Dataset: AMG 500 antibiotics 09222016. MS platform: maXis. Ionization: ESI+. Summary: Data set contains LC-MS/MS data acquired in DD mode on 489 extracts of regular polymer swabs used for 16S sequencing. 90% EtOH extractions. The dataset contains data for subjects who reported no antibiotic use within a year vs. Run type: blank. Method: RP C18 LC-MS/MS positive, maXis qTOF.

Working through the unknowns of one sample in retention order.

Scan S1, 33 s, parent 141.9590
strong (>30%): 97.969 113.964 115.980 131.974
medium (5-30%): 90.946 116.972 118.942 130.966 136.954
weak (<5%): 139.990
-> Likely inorganic or metal-containing ion. Estimated probability 0.80.

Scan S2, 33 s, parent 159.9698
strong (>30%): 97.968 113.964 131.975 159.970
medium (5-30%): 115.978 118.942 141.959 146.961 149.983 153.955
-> Likely inorganic or metal-containing ion. Estimated probability 0.80.

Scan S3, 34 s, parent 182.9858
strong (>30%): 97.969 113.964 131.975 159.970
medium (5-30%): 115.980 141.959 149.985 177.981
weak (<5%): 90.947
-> Likely inorganic or metal-containing ion. Estimated probability 0.80.

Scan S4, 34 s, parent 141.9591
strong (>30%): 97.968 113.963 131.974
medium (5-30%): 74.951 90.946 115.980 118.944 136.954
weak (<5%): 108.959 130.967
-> Likely inorganic or metal-containing ion. Estimated probability 0.80.

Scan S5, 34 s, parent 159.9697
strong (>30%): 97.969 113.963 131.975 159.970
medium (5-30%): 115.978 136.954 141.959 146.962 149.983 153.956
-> Likely inorganic or metal-containing ion. Estimated probability 0.80.

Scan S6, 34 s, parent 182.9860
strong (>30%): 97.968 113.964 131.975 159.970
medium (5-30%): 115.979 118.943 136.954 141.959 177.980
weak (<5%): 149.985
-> Likely inorganic or metal-containing ion. Estimated probability 0.80.

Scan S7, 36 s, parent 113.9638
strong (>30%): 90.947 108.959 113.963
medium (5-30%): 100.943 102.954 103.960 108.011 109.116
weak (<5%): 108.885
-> Likely inorganic or metal-containing ion. Estimated probability 0.80.

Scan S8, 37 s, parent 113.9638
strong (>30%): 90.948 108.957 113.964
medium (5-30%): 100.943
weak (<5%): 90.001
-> Likely inorganic or metal-containing ion. Estimated probability 0.80.

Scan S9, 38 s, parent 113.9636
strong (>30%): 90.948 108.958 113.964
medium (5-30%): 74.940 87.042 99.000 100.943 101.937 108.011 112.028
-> Likely inorganic or metal-containing ion. Estimated probability 0.80.

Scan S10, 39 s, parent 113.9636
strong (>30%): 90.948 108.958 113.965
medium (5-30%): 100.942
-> Likely inorganic or metal-containing ion. Estimated probability 0.80.

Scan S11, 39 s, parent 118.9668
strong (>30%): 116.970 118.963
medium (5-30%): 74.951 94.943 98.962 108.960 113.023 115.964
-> Likely inorganic or metal-containing ion. This scan alone may not settle the call. Estimated probability 0.76.

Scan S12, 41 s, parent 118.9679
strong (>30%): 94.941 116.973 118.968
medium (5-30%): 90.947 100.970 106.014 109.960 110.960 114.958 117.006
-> Likely inorganic or metal-containing ion. This scan alone may not settle the call. Estimated probability 0.75.

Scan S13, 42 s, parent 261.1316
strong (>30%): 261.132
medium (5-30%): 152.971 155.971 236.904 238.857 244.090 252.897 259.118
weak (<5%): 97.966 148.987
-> Tentative composition C10H22NaO6+. Another ion of the same compound would help confirm this.

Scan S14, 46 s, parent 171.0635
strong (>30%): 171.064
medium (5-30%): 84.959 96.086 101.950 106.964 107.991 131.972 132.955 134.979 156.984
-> Tentative composition C6H12NaO4+. Another ion of the same compound would help confirm this.

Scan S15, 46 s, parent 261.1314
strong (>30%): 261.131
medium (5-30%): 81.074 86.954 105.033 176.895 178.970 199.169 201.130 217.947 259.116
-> Tentative composition C10H22NaO6+. Another ion of the same compound would help confirm this.
